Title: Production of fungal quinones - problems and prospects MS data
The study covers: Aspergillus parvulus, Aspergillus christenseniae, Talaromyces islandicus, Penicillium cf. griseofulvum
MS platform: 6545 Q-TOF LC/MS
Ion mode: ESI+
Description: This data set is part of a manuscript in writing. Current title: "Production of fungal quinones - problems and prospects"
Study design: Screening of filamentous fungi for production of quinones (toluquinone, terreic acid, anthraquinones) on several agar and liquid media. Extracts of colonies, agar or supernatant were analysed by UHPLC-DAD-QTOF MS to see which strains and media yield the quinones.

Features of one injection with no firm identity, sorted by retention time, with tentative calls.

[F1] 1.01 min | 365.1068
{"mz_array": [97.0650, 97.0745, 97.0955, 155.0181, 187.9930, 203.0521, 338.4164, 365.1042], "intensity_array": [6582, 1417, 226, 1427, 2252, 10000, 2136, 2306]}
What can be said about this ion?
C12H22NaO11+; most likely C12H22O11 as [M+Na]+. No structure assigned.
Assigned peaks: 365.1042 C12H22NaO11+ (precursor); 203.0521 C6H12NaO6+; 155.0181 C3H7O7+; 97.0650 C6H9O+

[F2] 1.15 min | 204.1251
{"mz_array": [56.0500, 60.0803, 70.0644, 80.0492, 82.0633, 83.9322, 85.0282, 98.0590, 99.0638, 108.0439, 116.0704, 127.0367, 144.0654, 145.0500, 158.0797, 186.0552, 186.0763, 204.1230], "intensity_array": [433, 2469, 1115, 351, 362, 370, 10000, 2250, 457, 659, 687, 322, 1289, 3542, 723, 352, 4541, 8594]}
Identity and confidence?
Tentatively Acetylcarnitine, CC(=O)OC(CC(=O)O)C[N+](C)(C)C or a related isomer (C9H18NO4, [M]+). A better scan would help confirm this.
Assigned peaks: 204.1230 C9H18NO4+ (precursor); 158.0797 C7H12NO3+ (loss of C2H6O); 145.0500 C6H9O4+ (loss of C3H9N); 144.0654 C6H10NO3+ (loss of C3H8O); 116.0704 C5H10NO2+ (loss of C4H8O2); 108.0439 C6H6NO+ (loss of C3H12O3); 98.0590 C5H8NO+; 85.0282 C4H5O2+; 70.0644 C4H8N+; 60.0803 C3H10N+; 56.0500 C3H6N+
Chance of each structure for C9H18NO4 [M+H]+: Acetylcarnitine, CC(=O)OC(CC(=O)O)C[N+](C)(C)C: 0.30; none of these: 0.70

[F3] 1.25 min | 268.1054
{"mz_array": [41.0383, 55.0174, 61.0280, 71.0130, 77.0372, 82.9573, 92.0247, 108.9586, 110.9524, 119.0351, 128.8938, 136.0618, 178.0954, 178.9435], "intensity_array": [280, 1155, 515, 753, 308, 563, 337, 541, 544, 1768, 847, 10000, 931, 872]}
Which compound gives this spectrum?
Tentatively Adenosine, Nc1ncnc2c1ncn2C1OC(CO)C(O)C1O or a related isomer (C10H13N5O4, [M+H]+). Likely class: Purine nucleosides.
Assigned peaks: 136.0618 C5H6N5+; 119.0351 C5H3N4+; 71.0130 C3H3O2+; 61.0280 C2H5O2+; 55.0174 C3H3O+
Chance of each structure for C10H13N5O4 [M+H]+: Adenosine, Nc1ncnc2c1ncn2C1OC(CO)C(O)C1O: 0.23; none of these: 0.77

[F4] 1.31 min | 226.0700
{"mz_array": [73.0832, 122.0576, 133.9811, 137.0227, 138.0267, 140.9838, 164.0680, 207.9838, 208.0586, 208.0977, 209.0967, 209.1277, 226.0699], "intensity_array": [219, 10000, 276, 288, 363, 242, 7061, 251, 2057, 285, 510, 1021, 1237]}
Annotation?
C8H13NNaO5+; most likely C8H13NO5 as [M+Na]+. No structure assigned. Another ion of the same compound would help confirm this.
Assigned peaks: 226.0699 C8H13NNaO5+ (precursor); 164.0680 C7H11NNaO2+ (loss of CH2O3); 122.0576 C5H9NNaO+

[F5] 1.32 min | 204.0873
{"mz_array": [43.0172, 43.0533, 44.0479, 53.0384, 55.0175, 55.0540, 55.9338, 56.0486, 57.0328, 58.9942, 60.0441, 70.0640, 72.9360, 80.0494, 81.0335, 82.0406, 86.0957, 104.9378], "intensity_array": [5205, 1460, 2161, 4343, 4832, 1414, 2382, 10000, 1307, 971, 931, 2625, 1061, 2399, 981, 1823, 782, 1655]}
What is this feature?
C8H14NO5+; most likely C8H13NO5 as [M+H]+. No structure assigned.
Assigned peaks: 86.0957 C5H12N+; 81.0335 C5H5O+; 80.0494 C5H6N+; 70.0640 C4H8N+; 60.0441 C2H6NO+; 57.0328 C3H5O+; 56.0486 C3H6N+; 55.0540 C4H7+; 55.0175 C3H3O+; 53.0384 C4H5+; 43.0533 C3H7+; 43.0172 C2H3O+
Chance of each structure for C8H13NO5 [M+H]+: N2-Acetyl-aminoadipate, CC(=O)NC(CCCC(=O)O)C(=O)O: 0.22; none of these: 0.78

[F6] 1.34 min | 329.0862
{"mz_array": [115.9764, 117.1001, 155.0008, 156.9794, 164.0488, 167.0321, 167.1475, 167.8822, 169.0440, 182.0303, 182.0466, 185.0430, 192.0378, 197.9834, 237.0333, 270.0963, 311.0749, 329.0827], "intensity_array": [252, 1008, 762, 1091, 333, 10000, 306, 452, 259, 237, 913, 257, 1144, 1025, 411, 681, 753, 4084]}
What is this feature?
Tentative composition C12H18NaO9+. Another ion of the same compound would help confirm this.

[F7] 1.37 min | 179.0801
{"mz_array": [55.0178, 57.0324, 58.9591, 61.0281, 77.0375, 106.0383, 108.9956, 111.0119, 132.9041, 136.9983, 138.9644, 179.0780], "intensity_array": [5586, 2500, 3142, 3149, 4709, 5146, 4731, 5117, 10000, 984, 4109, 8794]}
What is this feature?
Composition C7H12N2NaO2+; not identified further. Another ion of the same compound would help confirm this.

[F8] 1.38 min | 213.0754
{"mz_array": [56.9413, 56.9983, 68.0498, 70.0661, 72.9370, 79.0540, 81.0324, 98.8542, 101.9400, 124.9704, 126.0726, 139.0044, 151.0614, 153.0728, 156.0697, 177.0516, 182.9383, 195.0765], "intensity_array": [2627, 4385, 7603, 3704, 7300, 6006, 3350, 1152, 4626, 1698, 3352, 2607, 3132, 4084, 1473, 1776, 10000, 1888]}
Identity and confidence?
Precursor loses C5H8O4 to 81.0324. Low-mass fragments fit 79.0540 C6H7+, 68.0498 C4H6N+. No formula scored well. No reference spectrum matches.

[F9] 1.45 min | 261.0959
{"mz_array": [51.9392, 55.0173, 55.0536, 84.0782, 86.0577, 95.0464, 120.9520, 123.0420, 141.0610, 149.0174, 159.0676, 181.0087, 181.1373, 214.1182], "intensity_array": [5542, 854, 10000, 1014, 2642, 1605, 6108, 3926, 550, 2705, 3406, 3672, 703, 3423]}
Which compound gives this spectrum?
Low-mass fragments fit 55.0536 C4H7+, 55.0173 C3H3O+. No formula scored well. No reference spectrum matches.

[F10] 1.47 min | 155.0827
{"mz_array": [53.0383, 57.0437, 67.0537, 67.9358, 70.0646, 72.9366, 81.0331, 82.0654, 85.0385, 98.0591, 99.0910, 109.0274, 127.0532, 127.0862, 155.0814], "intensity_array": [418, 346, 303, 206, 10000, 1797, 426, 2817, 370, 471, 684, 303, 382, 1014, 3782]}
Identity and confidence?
[M+H]+ of C7H10N2O2; probably Cyclo-prolylglycine, O=C1NCC(=O)N2CCCC12 or a near isomer. Likely class: Carboxylic acids and derivatives.
Assigned peaks: 155.0814 C7H11N2O2+ (precursor); 127.0862 C6H11N2O+ (loss of CO); 99.0910 C5H11N2+ (loss of C2O2); 98.0591 C5H8NO+ (loss of C2H3NO); 82.0654 C5H8N+ (loss of C2H3NO2); 81.0331 C5H5O+ (loss of C2H6N2O); 70.0646 C4H8N+ (loss of C3H3NO2); 53.0383 C4H5+
Chance of each structure for C7H10N2O2 [M+H]+: Cyclo-prolylglycine, O=C1NCC(=O)N2CCCC12: 0.87; none of these: 0.13

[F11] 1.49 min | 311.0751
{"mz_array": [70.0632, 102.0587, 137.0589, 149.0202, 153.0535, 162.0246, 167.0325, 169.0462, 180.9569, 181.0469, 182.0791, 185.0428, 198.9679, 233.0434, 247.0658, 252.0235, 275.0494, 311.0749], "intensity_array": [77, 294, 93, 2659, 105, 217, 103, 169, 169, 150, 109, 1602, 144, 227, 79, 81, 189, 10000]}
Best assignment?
C12H16NaO8+; most likely C12H16O8 as [M+Na]+. No structure assigned.
Assigned peaks: 311.0749 C12H16NaO8+ (precursor); 233.0434 C12H9O5+ (loss of H7NaO3); 185.0428 C8H9O5+; 181.0469 C7H10NaO4+; 169.0462 C6H10NaO4+; 149.0202 C6H6NaO3+
Chance of each structure for C12H16O8 [M+Na]+: Cc1occc(=O)c1OC1OC(CO)C(O)C(O)C1O: 0.20; Glucosylisomaltol, CC(=O)c1occc1OC1OC(CO)C(O)C(O)C1O: 0.05; none of these: 0.75

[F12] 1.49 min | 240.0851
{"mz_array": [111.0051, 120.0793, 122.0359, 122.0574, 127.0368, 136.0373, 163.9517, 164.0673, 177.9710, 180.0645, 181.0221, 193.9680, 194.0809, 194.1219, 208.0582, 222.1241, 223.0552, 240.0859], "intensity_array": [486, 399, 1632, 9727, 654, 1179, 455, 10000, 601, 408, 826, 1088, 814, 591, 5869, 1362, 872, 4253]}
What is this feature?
Precursor loses CH4O to 208.0582. Ranked ion formulas (unconfirmed): C9H15NNaO5+ (61% of fragment height). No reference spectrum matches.

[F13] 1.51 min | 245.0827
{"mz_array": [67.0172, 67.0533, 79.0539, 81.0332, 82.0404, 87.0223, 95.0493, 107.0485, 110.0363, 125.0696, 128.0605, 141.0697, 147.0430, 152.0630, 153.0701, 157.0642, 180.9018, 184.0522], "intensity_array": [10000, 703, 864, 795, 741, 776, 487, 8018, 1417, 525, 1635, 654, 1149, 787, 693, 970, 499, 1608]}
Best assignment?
Tentatively piceatannol, Oc1cc(O)cc(C=Cc2ccc(O)c(O)c2)c1 or a related isomer (C14H12O4, [M+H]+).
Assigned peaks: 184.0522 C12H8O2+•; 157.0642 C11H9O+ (loss of C3H4O3); 153.0701 C12H9+ (loss of C2H4O4); 147.0430 C9H7O2+ (loss of C5H6O2); 141.0697 C11H9+; 128.0605 C10H8+•; 110.0363 C6H6O2+•; 107.0485 C7H7O+; 95.0493 C6H7O+; 81.0332 C5H5O+; 79.0539 C6H7+; 67.0533 C5H7+; 67.0172 C4H3O+
Chance of each structure for C14H12O4 [M+H]+: Oxyresveratrol, Oc1cc(O)cc(C=Cc2ccc(O)cc2O)c1: 0.30; piceatannol, Oc1cc(O)cc(C=Cc2ccc(O)c(O)c2)c1: 0.23; Gnetol, Oc1cc(O)cc(C=Cc2c(O)cccc2O)c1: 0.15; none of these: 0.32

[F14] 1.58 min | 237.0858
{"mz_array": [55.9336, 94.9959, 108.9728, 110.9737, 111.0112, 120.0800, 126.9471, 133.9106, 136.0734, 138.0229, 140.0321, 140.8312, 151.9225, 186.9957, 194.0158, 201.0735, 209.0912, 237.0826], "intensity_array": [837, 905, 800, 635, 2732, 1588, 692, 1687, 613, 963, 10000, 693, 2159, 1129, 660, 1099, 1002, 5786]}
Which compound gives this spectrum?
Tentative composition C9H14N2NaO4+. Another ion of the same compound would help confirm this.
Assigned peaks: 237.0826 C9H14N2NaO4+ (precursor); 140.0321 C4H7NNaO3+ (loss of C5H7NO); 136.0734 C6H11NNaO+; 120.0800 C8H10N+

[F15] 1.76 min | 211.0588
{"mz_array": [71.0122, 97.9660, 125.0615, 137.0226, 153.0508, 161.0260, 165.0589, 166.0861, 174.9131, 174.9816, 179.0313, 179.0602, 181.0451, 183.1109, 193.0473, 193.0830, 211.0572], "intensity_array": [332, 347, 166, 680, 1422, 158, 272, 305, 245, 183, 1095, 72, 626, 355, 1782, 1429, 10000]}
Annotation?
Tentative composition C8H12NaO5+. A better scan would help confirm this.
Assigned peaks: 211.0572 C8H12NaO5+ (precursor); 193.0473 C8H10NaO4+ (loss of H2O); 179.0313 C7H8NaO4+ (loss of CH4O); 153.0508 C6H10NaO3+ (loss of C2H2O2); 137.0226 C7H5O3+ (loss of CH7NaO2); 71.0122 C3H3O2+
